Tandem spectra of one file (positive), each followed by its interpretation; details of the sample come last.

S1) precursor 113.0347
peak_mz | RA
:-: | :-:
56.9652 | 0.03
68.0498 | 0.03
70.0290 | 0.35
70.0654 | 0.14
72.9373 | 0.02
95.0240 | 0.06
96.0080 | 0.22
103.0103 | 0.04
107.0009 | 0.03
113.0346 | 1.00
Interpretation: Mass differences fit NH3 to 96.0080, H2O to 95.0240, HNCO to 70.0290. Peaks explained: 96.0080 C4H2NO2+, 95.0240 C4H3N2O+, 70.0290 C3H4NO+. [M+H]+ of C4H4N2O2; best candidate, uncertain: Uracil, O=c1cc[nH]c(=O)[nH]1. Retention time: 0.4 min.
Possible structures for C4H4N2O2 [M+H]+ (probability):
- Uracil, O=c1cc[nH]c(=O)[nH]1: 0.51
- 4-iminooxazin-3-one, N=c1cco[nH]c1=O: 0.03
- none of these: 0.46

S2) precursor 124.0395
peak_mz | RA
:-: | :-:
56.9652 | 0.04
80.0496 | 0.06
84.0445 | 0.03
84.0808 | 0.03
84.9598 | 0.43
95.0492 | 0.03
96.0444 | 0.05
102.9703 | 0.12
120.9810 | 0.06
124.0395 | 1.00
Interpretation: Mass differences fit CO to 96.0444, CO2 to 80.0496. Tentative composition C6H6NO2+. This scan alone may not settle the call. Retention time: 0.9 min.

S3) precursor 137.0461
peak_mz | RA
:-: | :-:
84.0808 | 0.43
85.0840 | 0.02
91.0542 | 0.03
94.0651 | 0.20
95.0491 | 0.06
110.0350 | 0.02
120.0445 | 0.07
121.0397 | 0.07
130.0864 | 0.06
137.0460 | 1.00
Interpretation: Likely formula C5H4N4O ([M+H]+, ion C5H5N4O+). Retention time: 0.8 min.

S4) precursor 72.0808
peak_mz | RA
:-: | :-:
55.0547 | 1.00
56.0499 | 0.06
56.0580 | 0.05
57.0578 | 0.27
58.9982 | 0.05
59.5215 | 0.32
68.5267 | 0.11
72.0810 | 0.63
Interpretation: Mass differences fit NH3 to 55.0547. Assigned ions: 56.0499 C3H6N+, 55.0547 C4H7+. Tentative composition C4H10N+. Possibly formed in the source. Retention time: 0.7 min.

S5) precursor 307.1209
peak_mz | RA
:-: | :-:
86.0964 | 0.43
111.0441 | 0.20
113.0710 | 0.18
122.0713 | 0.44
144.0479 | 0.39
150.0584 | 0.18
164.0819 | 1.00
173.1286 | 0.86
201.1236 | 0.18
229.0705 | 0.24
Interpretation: Likely formula C14H19N4O2S ([M]+, ion C14H19N4O2S+). This scan alone may not settle the call. Retention time: 0.5 min.
Possible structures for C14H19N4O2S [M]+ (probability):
- CC(=O)Nc1nc(C)ncc1C[n+]1csc(CCO)c1C (in silico): 0.16
- CC(=O)OCCc1sc[n+](Cc2cnc(C)nc2N)c1C: 0.06
- none of these: 0.78

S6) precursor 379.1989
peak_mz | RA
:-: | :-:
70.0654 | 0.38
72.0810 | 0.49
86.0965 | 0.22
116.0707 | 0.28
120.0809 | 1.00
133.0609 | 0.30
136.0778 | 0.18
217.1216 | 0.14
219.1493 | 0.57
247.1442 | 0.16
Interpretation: Tentative composition C18H27N4O5+. Retention time: 0.8 min.

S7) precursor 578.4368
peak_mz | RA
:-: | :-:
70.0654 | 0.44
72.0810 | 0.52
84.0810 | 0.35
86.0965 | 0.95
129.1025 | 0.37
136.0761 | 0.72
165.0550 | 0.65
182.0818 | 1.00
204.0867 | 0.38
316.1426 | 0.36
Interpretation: Small ions: 86.0965 C5H12N+, 84.0810 C5H10N+, 72.0810 C4H10N+, 70.0654 C4H8N+. Often a marker: 86.0965 (leucine or isoleucine immonium), 84.0810 (lysine or pipecolate immonium), 70.0654 (proline immonium); isomers are possible. Retention time: 0.4 min.

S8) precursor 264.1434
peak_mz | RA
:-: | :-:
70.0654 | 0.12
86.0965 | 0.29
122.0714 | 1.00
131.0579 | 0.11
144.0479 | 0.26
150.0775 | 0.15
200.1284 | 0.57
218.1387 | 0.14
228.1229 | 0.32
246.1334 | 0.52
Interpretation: Mass differences fit H2O to 246.1334, 2 H2O to 228.1229, CH2O2 to 218.1387, CH2O2 + H2O to 200.1284. Tentative composition C11H22NO6+. Retention time: 0.6 min.

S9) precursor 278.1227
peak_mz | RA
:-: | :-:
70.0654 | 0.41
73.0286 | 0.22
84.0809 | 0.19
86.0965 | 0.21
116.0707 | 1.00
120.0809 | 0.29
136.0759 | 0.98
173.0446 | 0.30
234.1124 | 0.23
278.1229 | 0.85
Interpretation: Mass differences fit C6H10O5 to 116.0707. Fragments: 173.0446 C7H9O5+, 136.0759 C8H10NO+, 116.0707 C5H10NO2+, 70.0654 C4H8N+. Tentative composition C11H20NO7+. Retention time: 0.7 min.

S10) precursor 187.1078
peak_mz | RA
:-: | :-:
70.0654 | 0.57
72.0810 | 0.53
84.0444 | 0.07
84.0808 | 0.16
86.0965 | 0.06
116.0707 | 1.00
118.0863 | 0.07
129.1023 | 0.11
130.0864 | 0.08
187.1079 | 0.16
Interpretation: Peaks explained: 116.0707 C5H10NO2+, 72.0810 C4H10N+, 70.0654 C4H8N+. [M+H]+ of C8H14N2O3; probably Alanyl-proline, CC(N)C(=O)N1CCCC1C(=O)O or a near isomer. Likely class: Carboxylic acids and derivatives. Retention time: 0.4 min.
Possible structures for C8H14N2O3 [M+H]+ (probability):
- Alanyl-proline, CC(N)C(=O)N1CCCC1C(=O)O: 0.73
- none of these: 0.27

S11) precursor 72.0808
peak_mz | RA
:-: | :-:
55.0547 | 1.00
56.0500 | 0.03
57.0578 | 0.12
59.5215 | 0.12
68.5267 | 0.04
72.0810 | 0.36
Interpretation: Mass differences fit NH3 to 55.0547. The ion is C4H10N+. Possibly formed in the source. Retention time: 0.9 min.

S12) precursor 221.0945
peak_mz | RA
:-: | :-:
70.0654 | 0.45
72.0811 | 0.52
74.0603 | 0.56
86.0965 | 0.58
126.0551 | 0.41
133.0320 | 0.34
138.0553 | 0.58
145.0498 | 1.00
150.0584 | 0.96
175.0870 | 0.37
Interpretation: Likely formula C8H16N2O3S ([M+H]+, ion C8H17N2O3S+). Likely class: Carboxylic acids and derivatives. This scan alone may not settle the call. Retention time: 0.5 min.
Possible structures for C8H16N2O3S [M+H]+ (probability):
- Alanyl-methionine, CSCCC(NC(=O)C(C)N)C(=O)O: 0.30
- none of these: 0.70

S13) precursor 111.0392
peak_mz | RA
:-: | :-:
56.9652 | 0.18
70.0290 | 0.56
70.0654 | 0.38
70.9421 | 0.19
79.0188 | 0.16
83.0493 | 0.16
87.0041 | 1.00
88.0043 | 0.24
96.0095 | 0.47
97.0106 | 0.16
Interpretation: Unknown. Retention time: 1.0 min.

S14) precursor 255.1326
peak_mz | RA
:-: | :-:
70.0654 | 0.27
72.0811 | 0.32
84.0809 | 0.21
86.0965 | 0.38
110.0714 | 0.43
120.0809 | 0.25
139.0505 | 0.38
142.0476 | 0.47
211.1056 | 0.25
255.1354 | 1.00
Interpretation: Tentative composition C12H19N2O4+. This scan alone may not settle the call. Retention time: 0.7 min.

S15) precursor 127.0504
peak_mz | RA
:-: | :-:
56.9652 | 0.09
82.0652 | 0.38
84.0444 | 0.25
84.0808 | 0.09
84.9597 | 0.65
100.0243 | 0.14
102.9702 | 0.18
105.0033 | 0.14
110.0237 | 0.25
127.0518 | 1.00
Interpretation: Mass differences fit NH3 to 110.0237, HNCO to 84.0444. Assigned ions: 110.0237 C5H4NO2+, 84.0444 C4H6NO+. The ion is C5H7N2O2+. Retention time: 0.8 min.

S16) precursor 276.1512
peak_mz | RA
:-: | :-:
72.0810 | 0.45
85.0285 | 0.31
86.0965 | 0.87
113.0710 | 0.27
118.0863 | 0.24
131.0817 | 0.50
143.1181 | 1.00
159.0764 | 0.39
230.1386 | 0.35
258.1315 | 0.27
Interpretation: Small ions: 118.0863 C5H12NO2+, 86.0965 C5H12N+, 72.0810 C4H10N+. Often a marker: 86.0965 (leucine or isoleucine immonium); isomers are possible. Retention time: 0.5 min.

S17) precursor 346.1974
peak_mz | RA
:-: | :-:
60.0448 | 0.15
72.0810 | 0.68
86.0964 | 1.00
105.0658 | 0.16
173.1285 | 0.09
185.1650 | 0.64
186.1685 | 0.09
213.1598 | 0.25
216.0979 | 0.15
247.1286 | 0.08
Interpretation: Assigned ions: 86.0964 C5H12N+, 72.0810 C4H10N+. Likely formula C15H27N3O6 ([M+H]+, ion C15H28N3O6+). Likely class: Polypeptides. Retention time: 0.8 min.
Possible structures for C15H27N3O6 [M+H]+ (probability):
- Val-Leu-Asp, CC(C)CC(NC(=O)C(N)C(C)C)C(=O)NC(CC(=O)O)C(=O)O: 0.11
- Val-Ile-Asp, CCC(C)C(NC(=O)C(N)C(C)C)C(=O)NC(CC(=O)O)C(=O)O: 0.05
- Leu-Val-Asp, CC(C)CC(N)C(=O)NC(C(=O)NC(CC(=O)O)C(=O)O)C(C)C: 0.03
- none of these: 0.81

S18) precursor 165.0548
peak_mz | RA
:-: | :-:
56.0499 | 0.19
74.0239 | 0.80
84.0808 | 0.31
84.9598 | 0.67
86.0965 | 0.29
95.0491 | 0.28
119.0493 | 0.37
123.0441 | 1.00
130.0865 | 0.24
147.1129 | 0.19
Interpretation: Mass differences fit C2H2O to 123.0441, CH2O2 to 119.0493. Small ions: 86.0965 C5H12N+, 56.0499 C3H6N+. Often a marker: 86.0965 (leucine or isoleucine immonium); isomers are possible. Retention time: 0.4 min.

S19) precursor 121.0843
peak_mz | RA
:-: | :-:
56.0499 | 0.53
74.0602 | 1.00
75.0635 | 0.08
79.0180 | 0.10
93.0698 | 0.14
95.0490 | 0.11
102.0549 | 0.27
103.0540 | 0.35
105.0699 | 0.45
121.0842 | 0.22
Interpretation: The ion is C8H10N+. What was isolated is the M+1 isotope of that ion. Retention time: 0.8 min.

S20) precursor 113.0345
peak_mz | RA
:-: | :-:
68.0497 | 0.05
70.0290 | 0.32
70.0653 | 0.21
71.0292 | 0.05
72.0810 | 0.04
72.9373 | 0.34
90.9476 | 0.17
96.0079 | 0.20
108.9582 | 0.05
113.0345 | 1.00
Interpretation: Mass differences fit NH3 to 96.0079, HNCO to 70.0290. Fragment formulas: 96.0079 C4H2NO2+, 70.0290 C3H4NO+. [M+H]+ of C4H4N2O2, probably Uracil, O=c1cc[nH]c(=O)[nH]1. Retention time: 0.8 min.

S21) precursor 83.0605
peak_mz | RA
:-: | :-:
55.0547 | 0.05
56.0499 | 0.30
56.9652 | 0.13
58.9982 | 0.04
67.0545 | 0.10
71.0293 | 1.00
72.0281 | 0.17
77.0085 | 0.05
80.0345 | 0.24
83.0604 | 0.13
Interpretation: Mass differences fit HCN to 56.0499. Tentative composition C4H7N2+. This spectrum alone may not be enough to confirm it. Some main peaks are unassigned, so the spectrum may be mixed. Retention time: 0.9 min.

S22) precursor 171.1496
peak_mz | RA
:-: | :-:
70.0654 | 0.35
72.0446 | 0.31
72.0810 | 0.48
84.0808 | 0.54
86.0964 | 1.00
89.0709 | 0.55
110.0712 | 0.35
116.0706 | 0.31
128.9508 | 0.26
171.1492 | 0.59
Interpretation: Likely formula C9H18N2O ([M+H]+, ion C9H19N2O+). This scan alone may not settle the call. Retention time: 0.8 min.

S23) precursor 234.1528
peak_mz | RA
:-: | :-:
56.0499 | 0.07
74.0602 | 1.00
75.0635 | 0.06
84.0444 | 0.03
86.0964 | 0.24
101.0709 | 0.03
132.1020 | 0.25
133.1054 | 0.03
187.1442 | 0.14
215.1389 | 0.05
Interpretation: [M+H]+ of C10H20N2O4; a weak lead is Ile-Thr, CCC(C)C(N)C(=O)NC(C(=O)O)C(C)O or something close to it. Likely class: Carboxylic acids and derivatives. What was isolated is the M+1 isotope of that ion. Retention time: 0.7 min.

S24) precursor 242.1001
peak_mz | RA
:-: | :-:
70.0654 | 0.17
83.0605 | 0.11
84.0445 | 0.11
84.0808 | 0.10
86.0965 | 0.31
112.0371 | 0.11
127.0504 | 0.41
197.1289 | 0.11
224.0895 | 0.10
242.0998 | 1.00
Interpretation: Mass differences fit H2O to 224.0895. The ion is C9H17NNaO5+. Retention time: 0.6 min.

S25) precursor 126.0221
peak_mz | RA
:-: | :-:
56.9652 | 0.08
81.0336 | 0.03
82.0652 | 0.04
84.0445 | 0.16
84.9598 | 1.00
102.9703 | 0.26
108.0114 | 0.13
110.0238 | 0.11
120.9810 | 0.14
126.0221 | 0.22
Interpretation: Mass differences fit H2O to 108.0114. The ion is C2H8NO3S+. Some main peaks are unassigned, so the spectrum may be mixed. Retention time: 0.7 min.

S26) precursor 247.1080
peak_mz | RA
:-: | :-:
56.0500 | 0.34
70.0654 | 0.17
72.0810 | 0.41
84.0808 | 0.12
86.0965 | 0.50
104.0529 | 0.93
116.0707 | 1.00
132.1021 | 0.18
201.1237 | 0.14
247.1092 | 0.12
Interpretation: Small ions: 84.0808 C5H10N+, 72.0810 C4H10N+, 70.0654 C4H8N+, 56.0500 C3H6N+. Often a marker: 70.0654 (proline immonium); isomers are possible. Retention time: 0.7 min.

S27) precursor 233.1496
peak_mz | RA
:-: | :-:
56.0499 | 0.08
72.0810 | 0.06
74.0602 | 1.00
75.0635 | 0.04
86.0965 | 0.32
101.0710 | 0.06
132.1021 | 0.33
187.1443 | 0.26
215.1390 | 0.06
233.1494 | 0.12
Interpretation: Mass differences fit CH2O2 to 187.1443. Assigned ions: 187.1443 C9H19N2O2+, 132.1021 C6H14NO2+, 86.0965 C5H12N+, 74.0602 C3H8NO+. Likely formula C10H20N2O4 ([M+H]+, ion C10H21N2O4+). Likely class: Carboxylic acids and derivatives. Retention time: 0.6 min.
Possible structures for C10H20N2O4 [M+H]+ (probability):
- Threonylleucine, CC(C)CC(NC(=O)C(N)C(C)O)C(=O)O: 0.30
- Thr-Ile, CCC(C)C(NC(=O)C(N)C(C)O)C(=O)O: 0.10
- none of these: 0.60

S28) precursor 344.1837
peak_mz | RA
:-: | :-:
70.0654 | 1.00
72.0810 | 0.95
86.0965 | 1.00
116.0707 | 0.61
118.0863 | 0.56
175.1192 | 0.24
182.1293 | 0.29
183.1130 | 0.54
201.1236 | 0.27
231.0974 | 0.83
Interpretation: Fragments: 86.0965 C5H12N+, 72.0810 C4H10N+, 70.0654 C4H8N+. [M+H]+ of C15H25N3O6; a weak lead is Leu-Asp-Pro, CC(C)CC(N)C(=O)NC(CC(=O)O)C(=O)N1CCCC1C(=O)O or something close to it. Retention time: 1.0 min.
Possible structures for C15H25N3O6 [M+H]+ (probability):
- Leu-Asp-Pro, CC(C)CC(N)C(=O)NC(CC(=O)O)C(=O)N1CCCC1C(=O)O: 0.17
- Ile-Asp-Pro, CCC(C)C(N)C(=O)NC(CC(=O)O)C(=O)N1CCCC1C(=O)O: 0.08
- none of these: 0.75

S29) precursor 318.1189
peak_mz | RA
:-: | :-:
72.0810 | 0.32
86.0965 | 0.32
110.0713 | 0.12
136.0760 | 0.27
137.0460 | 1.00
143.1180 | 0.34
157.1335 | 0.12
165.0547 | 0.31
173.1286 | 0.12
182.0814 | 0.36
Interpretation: Small ions: 86.0965 C5H12N+, 72.0810 C4H10N+. Often a marker: 86.0965 (leucine or isoleucine immonium); isomers are possible. Retention time: 0.4 min.

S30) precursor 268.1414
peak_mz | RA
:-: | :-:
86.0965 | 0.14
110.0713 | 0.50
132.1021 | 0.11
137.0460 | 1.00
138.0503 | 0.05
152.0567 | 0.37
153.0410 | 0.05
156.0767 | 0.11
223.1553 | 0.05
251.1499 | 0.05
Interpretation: Likely formula C11H17N5O3 ([M+H]+, ion C11H18N5O3+). This scan alone may not settle the call. Retention time: 0.5 min.

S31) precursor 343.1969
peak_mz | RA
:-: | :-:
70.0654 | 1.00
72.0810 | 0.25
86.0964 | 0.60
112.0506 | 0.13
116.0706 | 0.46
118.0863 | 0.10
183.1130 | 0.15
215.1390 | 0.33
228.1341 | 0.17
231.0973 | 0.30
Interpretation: Peaks explained: 231.0973 C9H15N2O5+, 215.1390 C10H19N2O3+, 116.0706 C5H10NO2+, 86.0964 C5H12N+, 72.0810 C4H10N+, 70.0654 C4H8N+. [M+H]+ of C15H26N4O5; a weak lead is Leu-Asn-Pro, CC(C)CC(N)C(=O)NC(CC(N)=O)C(=O)N1CCCC1C(=O)O or something close to it. Retention time: 0.7 min.
Possible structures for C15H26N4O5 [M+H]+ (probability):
- Leu-Asn-Pro, CC(C)CC(N)C(=O)NC(CC(N)=O)C(=O)N1CCCC1C(=O)O: 0.12
- Ile-Asn-Pro, CCC(C)C(N)C(=O)NC(CC(N)=O)C(=O)N1CCCC1C(=O)O: 0.06
- none of these: 0.82

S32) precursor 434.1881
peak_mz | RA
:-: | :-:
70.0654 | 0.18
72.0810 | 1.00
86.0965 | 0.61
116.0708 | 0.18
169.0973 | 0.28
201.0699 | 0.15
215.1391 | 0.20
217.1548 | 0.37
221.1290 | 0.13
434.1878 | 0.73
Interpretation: Likely formula C17H31N5O4S2 ([M+H]+, ion C17H32N5O4S2+). This scan alone may not settle the call. Retention time: 0.6 min.

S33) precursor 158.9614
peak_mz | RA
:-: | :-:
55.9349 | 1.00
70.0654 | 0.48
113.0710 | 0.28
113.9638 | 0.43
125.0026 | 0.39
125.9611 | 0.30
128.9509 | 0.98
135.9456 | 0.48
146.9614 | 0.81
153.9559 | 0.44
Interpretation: Likely inorganic or metal-containing ion. Retention time: 1.0 min.

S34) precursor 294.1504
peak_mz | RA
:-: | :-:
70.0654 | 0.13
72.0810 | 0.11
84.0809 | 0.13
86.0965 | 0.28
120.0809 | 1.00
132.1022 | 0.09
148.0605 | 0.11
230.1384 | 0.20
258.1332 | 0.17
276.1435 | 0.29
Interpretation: Candidate ion formulas, none certain: C19H20NO2+ (score 0.56, explains 58%); C16H24NO2S+ (score 0.08, explains 63%). Top candidate: [M+H]+ of C19H19NO2. Assuming C19H20NO2+: fragment formulas: 120.0809 C8H10N+, 86.0965 C5H12N+, 84.0809 C5H10N+, 70.0654 C4H8N+. Retention time: 0.7 min.

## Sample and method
Sample origin: Mus musculus
Mass spectrometer: Q-Exactive
Preparation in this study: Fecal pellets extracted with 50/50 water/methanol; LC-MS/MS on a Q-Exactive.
Extract: 50/50 water/methanol
Latitude and longitude as deposited: 32.84 N, 117.26 W
Genotype: LDLR knockout
Treatment: intermittent hypoxia (IHH)
Setting: In chamber
Cage: 2
Material: feces
Dose: 8 weeks
Medium: high-fat diet
Time: collection 16
Study: Mouse Fecal Metabolites
